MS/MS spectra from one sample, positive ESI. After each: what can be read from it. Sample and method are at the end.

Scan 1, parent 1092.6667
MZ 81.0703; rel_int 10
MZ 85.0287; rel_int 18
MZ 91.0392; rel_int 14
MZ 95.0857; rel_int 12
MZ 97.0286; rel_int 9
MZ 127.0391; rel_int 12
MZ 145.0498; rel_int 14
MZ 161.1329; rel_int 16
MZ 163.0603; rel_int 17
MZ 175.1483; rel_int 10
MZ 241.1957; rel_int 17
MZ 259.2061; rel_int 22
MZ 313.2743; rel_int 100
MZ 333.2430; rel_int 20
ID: By mass alone: 161.1329 C12H17+, 145.0498 C6H9O4+, 127.0391 C6H7O3+, 97.0286 C5H5O2+, 95.0857 C7H11+, 91.0392 C3H7O3+, 85.0287 C4H5O2+, 81.0703 C6H9+. Eluted at 8.4 min.

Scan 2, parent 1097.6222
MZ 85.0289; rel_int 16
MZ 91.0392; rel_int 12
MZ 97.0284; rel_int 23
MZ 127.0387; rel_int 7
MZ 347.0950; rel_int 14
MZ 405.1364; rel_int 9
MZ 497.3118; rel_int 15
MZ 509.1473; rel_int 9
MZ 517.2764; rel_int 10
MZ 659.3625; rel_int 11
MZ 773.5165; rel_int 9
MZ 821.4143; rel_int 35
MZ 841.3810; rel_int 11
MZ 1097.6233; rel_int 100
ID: Neutral losses: C12H20O10 to 773.5165. By mass alone: 97.0284 C5H5O2+, 91.0392 C3H7O3+, 85.0289 C4H5O2+. Eluted at 8.4 min.

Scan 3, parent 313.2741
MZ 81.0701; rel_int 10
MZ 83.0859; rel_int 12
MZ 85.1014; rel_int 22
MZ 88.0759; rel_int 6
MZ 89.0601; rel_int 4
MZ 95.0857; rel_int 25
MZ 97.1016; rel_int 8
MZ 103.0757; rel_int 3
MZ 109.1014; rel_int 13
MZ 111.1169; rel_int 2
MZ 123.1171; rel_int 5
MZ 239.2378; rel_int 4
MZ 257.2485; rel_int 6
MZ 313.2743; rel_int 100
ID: Probably MG 16:0, C19H38O4, as [M+H-H2O]+. (p = 0.76). Eluted at 8.5 min.
Fragment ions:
313.2743 C19H37O3+ precursor
257.2485 C16H33O2+ (C3H4O lost)
239.2378 C16H31O+ (C3H6O2 lost)
123.1171 C9H15+ (C10H22O3 lost)
111.1169 C8H15+
109.1014 C8H13+
103.0757 C5H11O2+
97.1016 C7H13+
95.0857 C7H11+
85.1014 C6H13+
83.0859 C6H11+
81.0701 C6H9+

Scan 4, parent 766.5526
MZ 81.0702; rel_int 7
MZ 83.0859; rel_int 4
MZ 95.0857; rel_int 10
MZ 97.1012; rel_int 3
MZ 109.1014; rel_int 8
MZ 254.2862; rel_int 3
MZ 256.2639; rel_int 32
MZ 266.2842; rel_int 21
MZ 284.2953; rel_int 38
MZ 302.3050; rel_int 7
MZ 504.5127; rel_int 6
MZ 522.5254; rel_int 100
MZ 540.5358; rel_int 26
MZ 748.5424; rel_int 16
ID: Neutral losses: H2O to 748.5424. By mass alone: 109.1014 C8H13+, 95.0857 C7H11+, 81.0702 C6H9+. Eluted at 8.5 min.

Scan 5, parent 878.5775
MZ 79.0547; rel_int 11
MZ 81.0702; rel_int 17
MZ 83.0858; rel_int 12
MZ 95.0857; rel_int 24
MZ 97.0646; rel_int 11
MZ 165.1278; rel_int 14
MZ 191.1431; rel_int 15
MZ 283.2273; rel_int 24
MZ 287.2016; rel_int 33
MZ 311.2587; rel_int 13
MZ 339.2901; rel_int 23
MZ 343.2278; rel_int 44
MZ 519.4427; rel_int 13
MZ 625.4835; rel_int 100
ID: Tentative composition C45H85NO13P+. (p = 0.65). Eluted at 8.6 min.
Fragment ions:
519.4427 C33H59O4+
343.2278 C22H31O3+
339.2901 C21H39O3+
311.2587 C19H35O3+
287.2016 C19H27O2+
283.2273 C17H31O3+
191.1431 C13H19O+
165.1278 C11H17O+
97.0646 C6H9O+
95.0857 C7H11+
83.0858 C6H11+
81.0702 C6H9+
79.0547 C6H7+

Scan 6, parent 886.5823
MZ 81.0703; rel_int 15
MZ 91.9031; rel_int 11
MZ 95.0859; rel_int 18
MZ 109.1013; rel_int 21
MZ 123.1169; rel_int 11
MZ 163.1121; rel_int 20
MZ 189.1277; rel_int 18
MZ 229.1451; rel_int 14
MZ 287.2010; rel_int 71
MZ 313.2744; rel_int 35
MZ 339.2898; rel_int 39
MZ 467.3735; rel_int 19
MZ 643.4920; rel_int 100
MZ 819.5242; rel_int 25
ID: By mass alone: 163.1121 C11H15O+, 123.1169 C9H15+, 109.1013 C8H13+, 95.0859 C7H11+, 81.0703 C6H9+. Eluted at 8.6 min.

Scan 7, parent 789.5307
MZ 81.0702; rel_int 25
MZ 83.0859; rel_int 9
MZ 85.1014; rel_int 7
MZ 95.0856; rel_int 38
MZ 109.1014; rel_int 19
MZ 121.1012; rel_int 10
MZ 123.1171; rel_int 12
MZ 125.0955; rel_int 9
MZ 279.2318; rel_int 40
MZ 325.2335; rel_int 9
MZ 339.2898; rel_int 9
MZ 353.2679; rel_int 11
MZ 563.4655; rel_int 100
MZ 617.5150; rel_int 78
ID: By mass alone: 123.1171 C9H15+, 121.1012 C9H13+, 109.1014 C8H13+, 95.0856 C7H11+, 85.1014 C6H13+, 83.0859 C6H11+, 81.0702 C6H9+. Eluted at 8.6 min.

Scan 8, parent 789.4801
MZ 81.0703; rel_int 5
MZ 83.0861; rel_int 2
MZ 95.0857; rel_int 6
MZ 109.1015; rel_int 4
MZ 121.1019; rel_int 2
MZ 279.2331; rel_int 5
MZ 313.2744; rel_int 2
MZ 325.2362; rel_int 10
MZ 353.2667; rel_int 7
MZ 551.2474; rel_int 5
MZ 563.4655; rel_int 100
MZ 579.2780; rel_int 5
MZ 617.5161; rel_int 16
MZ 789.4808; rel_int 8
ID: Tentatively the lipid SQDG 30:0 (C39H74O12S, [M+Na]+). (p = 0.52). Eluted at 8.7 min.
Fragment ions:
789.4808 C39H74NaO12S+ precursor
617.5161 C36H73O5S+ (C3HNaO7 lost)
353.2667 C19H38NaO4+
325.2362 C17H34NaO4+
279.2331 C18H31O2+
95.0857 C7H11+
81.0703 C6H9+

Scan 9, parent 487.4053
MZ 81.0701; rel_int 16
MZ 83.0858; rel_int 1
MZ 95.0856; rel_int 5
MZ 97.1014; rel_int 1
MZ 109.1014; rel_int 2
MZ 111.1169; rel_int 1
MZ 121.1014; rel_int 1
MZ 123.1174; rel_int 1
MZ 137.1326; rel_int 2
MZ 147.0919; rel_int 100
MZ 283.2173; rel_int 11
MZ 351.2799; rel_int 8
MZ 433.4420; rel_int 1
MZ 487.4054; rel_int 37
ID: Ion C34H51N2+, likely [M]+ of C34H51N2; structure open. (p = 0.87). Eluted at 8.7 min.
Fragment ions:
487.4054 C34H51N2+ precursor
351.2799 C24H35N2+ (C10H16 lost)
283.2173 C19H27N2+
147.0919 C9H11N2+
95.0856 C7H11+
81.0701 C6H9+
Candidates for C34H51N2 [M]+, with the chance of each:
CC(C)=CCCC(C)=CCCC(C)=CCn1c[n+](CC=C(C)CCC=C(C)C)c2cc(C)c(C)cc21 (in silico), p=15%
something else, p=85%

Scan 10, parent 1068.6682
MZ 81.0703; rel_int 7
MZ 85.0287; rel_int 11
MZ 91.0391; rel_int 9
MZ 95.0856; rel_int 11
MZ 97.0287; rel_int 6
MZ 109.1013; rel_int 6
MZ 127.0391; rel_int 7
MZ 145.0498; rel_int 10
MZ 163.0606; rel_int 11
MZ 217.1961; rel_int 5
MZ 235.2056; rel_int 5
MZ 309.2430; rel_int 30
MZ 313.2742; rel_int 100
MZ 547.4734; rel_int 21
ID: By mass alone: 145.0498 C6H9O4+, 127.0391 C6H7O3+, 109.1013 C8H13+, 97.0287 C5H5O2+, 95.0856 C7H11+, 91.0391 C3H7O3+, 85.0287 C4H5O2+, 81.0703 C6H9+. Eluted at 8.7 min.

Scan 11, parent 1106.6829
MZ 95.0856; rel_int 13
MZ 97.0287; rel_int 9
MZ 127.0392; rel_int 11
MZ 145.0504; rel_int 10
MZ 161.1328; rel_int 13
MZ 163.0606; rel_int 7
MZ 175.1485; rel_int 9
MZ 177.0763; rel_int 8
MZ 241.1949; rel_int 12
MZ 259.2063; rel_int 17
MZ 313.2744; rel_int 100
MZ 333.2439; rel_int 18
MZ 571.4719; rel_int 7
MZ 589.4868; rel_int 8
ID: By mass alone: 161.1328 C12H17+, 127.0392 C6H7O3+, 97.0287 C5H5O2+, 95.0856 C7H11+. Eluted at 8.8 min.

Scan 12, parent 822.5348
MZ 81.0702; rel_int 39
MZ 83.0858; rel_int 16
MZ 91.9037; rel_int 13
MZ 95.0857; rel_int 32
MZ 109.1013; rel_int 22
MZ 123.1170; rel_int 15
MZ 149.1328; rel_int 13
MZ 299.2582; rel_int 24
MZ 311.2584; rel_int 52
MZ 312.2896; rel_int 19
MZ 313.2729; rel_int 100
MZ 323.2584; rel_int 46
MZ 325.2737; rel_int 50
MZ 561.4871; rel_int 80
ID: Tentative composition C43H77NNaO12+. This ion alone may not settle the call. (p = 0.75). Eluted at 8.8 min.
Fragment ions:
325.2737 C20H37O3+
323.2584 C20H35O3+
313.2729 C19H37O3+
312.2896 C19H38NO2+
311.2584 C19H35O3+
299.2582 C18H35O3+
149.1328 C11H17+
123.1170 C9H15+
109.1013 C8H13+
95.0857 C7H11+
83.0858 C6H11+
81.0702 C6H9+

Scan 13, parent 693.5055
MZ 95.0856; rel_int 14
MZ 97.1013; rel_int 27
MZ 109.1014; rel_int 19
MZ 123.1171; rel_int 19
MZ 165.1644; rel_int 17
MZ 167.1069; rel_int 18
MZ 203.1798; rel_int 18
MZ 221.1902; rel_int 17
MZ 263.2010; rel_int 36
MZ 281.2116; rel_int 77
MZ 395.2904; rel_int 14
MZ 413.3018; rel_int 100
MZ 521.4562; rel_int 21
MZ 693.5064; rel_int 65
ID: Tentative formulas, best first: C39H69N2O8+ (100% of fragment height). The first would be C39H68N2O8 as [M+H]+. If C39H69N2O8+: fragments: 521.4562 C33H61O4+, 413.3018 C22H41N2O5+, 395.2904 C22H39N2O4+, 281.2116 C17H29O3+, 263.2010 C17H27O2+, 221.1902 C15H25O+, 203.1798 C15H23+, 167.1069 C10H15O2+, 165.1644 C12H21+, 123.1171 C9H15+, 109.1014 C8H13+, 97.1013 C7H13+, 95.0856 C7H11+. Eluted at 8.8 min.

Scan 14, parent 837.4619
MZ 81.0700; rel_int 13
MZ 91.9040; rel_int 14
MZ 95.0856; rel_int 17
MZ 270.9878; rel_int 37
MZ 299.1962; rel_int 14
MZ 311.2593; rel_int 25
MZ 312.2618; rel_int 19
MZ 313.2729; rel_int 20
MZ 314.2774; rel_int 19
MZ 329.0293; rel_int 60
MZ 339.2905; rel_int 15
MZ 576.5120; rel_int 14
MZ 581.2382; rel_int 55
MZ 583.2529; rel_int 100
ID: By mass alone: 95.0856 C7H11+, 81.0700 C6H9+. Eluted at 8.8 min.

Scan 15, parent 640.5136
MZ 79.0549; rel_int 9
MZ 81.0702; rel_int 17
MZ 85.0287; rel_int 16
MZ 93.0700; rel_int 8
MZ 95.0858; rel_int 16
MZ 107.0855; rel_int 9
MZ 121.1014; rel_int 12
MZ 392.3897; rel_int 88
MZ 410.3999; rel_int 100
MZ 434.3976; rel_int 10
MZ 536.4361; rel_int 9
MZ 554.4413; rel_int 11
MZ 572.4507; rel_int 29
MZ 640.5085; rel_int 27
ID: Tentative composition C37H70NO7+. (p = 0.52). Eluted at 8.9 min.
Fragment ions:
640.5085 C37H70NO7+ precursor
572.4507 C32H62NO7+ (C5H8 lost)
554.4413 C32H60NO6+ (C5H10O lost)
410.3999 C26H52NO2+
392.3897 C26H50NO+
121.1014 C9H13+
107.0855 C8H11+
95.0858 C7H11+
93.0700 C7H9+
85.0287 C4H5O2+
81.0702 C6H9+
79.0549 C6H7+

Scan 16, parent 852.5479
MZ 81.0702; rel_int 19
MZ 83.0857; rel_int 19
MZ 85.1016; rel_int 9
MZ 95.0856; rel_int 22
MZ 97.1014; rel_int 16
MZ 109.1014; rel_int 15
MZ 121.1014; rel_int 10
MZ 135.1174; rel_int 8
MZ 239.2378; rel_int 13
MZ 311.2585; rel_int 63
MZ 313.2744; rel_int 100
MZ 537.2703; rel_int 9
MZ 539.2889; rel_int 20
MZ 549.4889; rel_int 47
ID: By mass alone: 135.1174 C10H15+, 121.1014 C9H13+, 109.1014 C8H13+, 97.1014 C7H13+, 95.0856 C7H11+, 85.1016 C6H13+, 83.0857 C6H11+, 81.0702 C6H9+. Eluted at 8.9 min.

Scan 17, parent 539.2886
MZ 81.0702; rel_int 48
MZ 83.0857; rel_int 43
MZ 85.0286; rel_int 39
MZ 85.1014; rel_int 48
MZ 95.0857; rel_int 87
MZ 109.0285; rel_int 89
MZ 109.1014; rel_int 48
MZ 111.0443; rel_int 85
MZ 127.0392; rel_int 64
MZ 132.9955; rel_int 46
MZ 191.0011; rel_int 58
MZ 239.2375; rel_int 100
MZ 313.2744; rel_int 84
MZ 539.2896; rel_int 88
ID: Tentative composition C25H47O10S+. This ion alone may not settle the call. (p = 0.56). Eluted at 8.9 min.
Fragment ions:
539.2896 C25H47O10S+ precursor
313.2744 C19H37O3+
239.2375 C16H31O+
191.0011 C6H7O5S+
132.9955 C4H5O3S+
127.0392 C6H7O3+
111.0443 C6H7O2+
109.1014 C8H13+
109.0285 C6H5O2+
95.0857 C7H11+
85.1014 C6H13+
85.0286 C4H5O2+
83.0857 C6H11+
81.0702 C6H9+

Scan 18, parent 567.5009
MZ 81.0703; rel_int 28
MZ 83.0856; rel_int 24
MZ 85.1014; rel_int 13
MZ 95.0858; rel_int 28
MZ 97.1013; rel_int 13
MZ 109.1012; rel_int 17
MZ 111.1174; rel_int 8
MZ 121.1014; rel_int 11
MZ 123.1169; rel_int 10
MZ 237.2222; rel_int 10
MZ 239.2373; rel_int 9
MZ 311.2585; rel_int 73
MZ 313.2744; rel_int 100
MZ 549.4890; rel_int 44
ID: Tentative composition C35H67O5+. Eluted at 8.9 min.
Fragment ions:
549.4890 C35H65O4+ (H2O lost)
313.2744 C19H37O3+
311.2585 C19H35O3+
239.2373 C16H31O+
237.2222 C16H29O+
123.1169 C9H15+
121.1014 C9H13+
111.1174 C8H15+
109.1012 C8H13+
97.1013 C7H13+
95.0858 C7H11+
85.1014 C6H13+
83.0856 C6H11+
81.0703 C6H9+

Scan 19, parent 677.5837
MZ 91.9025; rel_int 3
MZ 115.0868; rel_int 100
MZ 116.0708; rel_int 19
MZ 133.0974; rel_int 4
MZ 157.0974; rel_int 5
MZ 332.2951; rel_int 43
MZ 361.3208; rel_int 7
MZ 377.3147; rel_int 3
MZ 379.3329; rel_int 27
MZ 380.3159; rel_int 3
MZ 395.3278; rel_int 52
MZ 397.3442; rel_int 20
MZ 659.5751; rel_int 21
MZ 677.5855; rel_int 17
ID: Ion C41H77N2O5+, likely [M+H]+ of C41H76N2O5; structure open. Class: Carboxylic acids and derivatives. (p = 0.88). Eluted at 9.0 min.
Fragment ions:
677.5855 C41H77N2O5+ precursor
659.5751 C41H75N2O4+ (H2O lost)
397.3442 C23H45N2O3+
395.3278 C23H43N2O3+
379.3329 C23H43N2O2+
361.3208 C23H41N2O+
332.2951 C22H38NO+
157.0974 C7H13N2O2+
133.0974 C5H13N2O2+
116.0708 C5H10NO2+
115.0868 C5H11N2O+
Candidates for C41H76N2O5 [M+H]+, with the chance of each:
CCCCCC=CCC=CCCCCCCCC(=O)OC(CCCCCCCCC)CCCCCCCC(=O)NC(CCCN)C(=O)O, p=21%
CCCCCCCC=CCC=CCCCCCCCCCCCCCC(=O)OC(CCC)CCCCCC(=O)NC(CCCN)C(=O)O, p=5%
CCCCCC=CCC=CCCCCCCCCCCCC(=O)OC(CCCCCC)CCCCCCC(=O)NC(CCCN)C(=O)O, p=4%
CCCCCCC=CCC=CCCCCCCCCCC(=O)OC(CCCCCCC)CCCCCCC(=O)NC(CCCN)C(=O)O, p=4%
something else, p=66%

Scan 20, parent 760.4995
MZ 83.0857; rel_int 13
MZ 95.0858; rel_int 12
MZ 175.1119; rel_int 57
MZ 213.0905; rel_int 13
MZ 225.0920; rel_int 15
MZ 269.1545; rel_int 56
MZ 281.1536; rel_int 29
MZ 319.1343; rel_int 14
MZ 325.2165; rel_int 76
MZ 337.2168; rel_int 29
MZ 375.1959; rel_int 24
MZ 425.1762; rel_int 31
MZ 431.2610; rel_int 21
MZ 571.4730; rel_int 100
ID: By mass alone: 95.0858 C7H11+, 83.0857 C6H11+. Eluted at 9.0 min.

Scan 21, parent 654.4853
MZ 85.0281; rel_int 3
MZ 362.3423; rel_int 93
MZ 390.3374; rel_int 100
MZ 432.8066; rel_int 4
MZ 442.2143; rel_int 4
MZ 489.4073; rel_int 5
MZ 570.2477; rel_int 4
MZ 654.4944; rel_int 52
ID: Tentative formulas, best first: C37H69NO6P+ (80% of fragment height). Eluted at 9.1 min.

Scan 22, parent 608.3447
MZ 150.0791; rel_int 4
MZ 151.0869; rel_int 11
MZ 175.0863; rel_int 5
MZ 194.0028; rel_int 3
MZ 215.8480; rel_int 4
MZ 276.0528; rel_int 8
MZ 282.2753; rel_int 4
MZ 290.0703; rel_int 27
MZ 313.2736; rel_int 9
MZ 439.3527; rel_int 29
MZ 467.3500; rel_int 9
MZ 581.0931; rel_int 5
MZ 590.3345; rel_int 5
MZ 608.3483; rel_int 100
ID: Neutral losses: H2O to 590.3345. By mass alone: 151.0869 C8H11N2O+. Eluted at 9.1 min.

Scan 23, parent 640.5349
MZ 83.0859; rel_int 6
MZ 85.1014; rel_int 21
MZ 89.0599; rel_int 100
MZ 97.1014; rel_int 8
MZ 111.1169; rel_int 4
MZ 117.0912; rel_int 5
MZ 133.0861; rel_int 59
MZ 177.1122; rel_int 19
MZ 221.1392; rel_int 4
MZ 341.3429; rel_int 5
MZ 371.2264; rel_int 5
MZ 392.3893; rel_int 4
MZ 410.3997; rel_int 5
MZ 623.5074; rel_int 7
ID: [M+NH4]+ of C34H70O9; a weak lead is CCCCCCCCCCCCCCCCCCOCCOCCOCCOCCOCCOCCOCCOCCO or something close to it. Class: Organooxygen compounds. (p = 0.63). Eluted at 9.1 min.
Fragment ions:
623.5074 C34H71O9+ (NH3 lost)
371.2264 C16H35O9+
341.3429 C22H45O2+
117.0912 C6H13O2+
111.1169 C8H15+
97.1014 C7H13+
85.1014 C6H13+
83.0859 C6H11+
Candidates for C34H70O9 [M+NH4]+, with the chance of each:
CCCCCCCCCCCCCCCCCCOCCOCCOCCOCCOCCOCCOCCOCCO, p=63%
something else, p=37%

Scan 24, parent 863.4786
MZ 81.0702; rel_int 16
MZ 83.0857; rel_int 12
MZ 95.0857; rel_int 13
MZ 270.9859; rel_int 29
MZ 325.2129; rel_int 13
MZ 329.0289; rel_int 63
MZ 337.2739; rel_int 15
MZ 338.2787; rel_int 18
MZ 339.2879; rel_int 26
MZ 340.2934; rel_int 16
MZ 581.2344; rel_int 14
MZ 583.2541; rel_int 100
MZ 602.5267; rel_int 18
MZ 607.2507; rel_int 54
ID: By mass alone: 95.0857 C7H11+, 83.0857 C6H11+, 81.0702 C6H9+. Eluted at 9.2 min.

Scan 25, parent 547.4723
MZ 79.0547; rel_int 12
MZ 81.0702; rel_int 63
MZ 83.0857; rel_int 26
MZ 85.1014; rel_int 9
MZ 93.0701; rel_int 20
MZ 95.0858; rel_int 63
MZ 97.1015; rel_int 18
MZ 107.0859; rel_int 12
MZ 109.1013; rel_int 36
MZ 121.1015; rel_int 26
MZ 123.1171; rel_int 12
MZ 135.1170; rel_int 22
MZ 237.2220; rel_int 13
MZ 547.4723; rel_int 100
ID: Tentative composition C35H63O4+. (p = 0.67). Eluted at 9.2 min.
Fragment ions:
547.4723 C35H63O4+ precursor
237.2220 C16H29O+
135.1170 C10H15+
123.1171 C9H15+
121.1015 C9H13+
109.1013 C8H13+
107.0859 C8H11+
97.1015 C7H13+
95.0858 C7H11+
93.0701 C7H9+
85.1014 C6H13+
83.0857 C6H11+
81.0702 C6H9+
79.0547 C6H7+

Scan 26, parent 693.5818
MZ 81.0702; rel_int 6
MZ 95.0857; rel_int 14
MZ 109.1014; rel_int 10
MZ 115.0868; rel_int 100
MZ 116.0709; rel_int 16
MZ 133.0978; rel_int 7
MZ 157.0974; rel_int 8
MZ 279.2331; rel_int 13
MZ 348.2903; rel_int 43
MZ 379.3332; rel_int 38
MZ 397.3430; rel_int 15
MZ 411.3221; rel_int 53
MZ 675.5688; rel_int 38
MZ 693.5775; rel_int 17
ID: By mass alone: 157.0974 C7H13N2O2+, 133.0978 C5H13N2O2+, 116.0709 C5H10NO2+, 115.0868 C5H11N2O+, 109.1014 C8H13+, 95.0857 C7H11+, 81.0702 C6H9+. Eluted at 9.2 min.

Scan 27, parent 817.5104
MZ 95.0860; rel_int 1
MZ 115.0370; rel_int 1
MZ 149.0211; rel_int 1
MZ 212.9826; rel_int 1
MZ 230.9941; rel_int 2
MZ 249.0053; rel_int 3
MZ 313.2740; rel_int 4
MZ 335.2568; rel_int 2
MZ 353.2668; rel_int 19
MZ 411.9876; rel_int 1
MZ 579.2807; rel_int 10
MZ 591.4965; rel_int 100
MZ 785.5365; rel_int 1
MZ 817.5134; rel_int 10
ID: Tentatively the lipid SQDG 32:0 (C41H78O12S, [M+Na]+). (p = 0.57). Eluted at 9.3 min.
Fragment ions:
817.5134 C41H78NaO12S+ precursor
579.2807 C25H48NaO11S+
353.2668 C19H38NaO4+

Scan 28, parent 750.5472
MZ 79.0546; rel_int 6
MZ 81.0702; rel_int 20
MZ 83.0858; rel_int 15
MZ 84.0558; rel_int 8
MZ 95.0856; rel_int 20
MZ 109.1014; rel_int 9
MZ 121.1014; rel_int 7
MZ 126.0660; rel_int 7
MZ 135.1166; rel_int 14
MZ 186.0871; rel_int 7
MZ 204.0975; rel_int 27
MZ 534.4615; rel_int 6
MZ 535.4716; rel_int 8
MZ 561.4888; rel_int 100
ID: Tentative composition C41H77NNaO9+. This ion alone may not settle the call. (p = 0.51). Eluted at 9.5 min.
Fragment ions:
561.4888 C36H65O4+ (C5H12NNaO5 lost)
135.1166 C10H15+
121.1014 C9H13+
109.1014 C8H13+
95.0856 C7H11+
83.0858 C6H11+
81.0702 C6H9+
79.0546 C6H7+

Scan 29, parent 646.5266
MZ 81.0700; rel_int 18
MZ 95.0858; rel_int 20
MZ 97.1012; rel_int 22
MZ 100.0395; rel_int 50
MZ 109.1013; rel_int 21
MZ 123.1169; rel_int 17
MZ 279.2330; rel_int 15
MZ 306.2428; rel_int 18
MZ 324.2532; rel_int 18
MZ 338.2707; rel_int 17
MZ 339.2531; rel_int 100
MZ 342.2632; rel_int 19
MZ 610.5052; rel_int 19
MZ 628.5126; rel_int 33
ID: Tentative composition C36H72NO8+. (p = 0.69). Eluted at 9.6 min.
Fragment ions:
610.5052 C36H68NO6+ (2 H2O lost)
342.2632 C19H36NO4+
339.2531 C20H35O4+
338.2707 C20H36NO3+
324.2532 C19H34NO3+
306.2428 C19H32NO2+
279.2330 C18H31O2+
123.1169 C9H15+
109.1013 C8H13+
100.0395 C4H6NO2+
97.1012 C7H13+
95.0858 C7H11+
81.0700 C6H9+

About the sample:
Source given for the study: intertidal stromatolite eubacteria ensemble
Acquired on: Q Exactive
Preparation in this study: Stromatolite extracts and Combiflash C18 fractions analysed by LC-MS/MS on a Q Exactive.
Sample: setting: intertidal pool
Project: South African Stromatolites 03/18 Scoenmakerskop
